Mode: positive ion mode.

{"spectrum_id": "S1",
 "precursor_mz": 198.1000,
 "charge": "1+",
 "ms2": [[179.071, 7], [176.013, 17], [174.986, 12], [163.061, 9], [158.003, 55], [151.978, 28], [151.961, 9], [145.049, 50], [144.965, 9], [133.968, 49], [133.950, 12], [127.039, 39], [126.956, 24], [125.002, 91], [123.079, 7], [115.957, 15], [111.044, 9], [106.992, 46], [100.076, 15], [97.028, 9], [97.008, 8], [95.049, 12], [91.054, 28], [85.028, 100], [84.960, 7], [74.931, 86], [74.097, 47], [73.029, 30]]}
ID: By mass alone: 127.039 C6H7O3+, 91.054 C7H7+, 74.097 C4H12N+. It comes off at 2.1 min.

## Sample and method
Acquired on: Q Exactive
Preparation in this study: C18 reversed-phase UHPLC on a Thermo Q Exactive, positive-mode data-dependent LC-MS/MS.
Run type: standard
Material: standard mix
Method: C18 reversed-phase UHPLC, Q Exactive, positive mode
Data set: EMP 500 Metabolomics
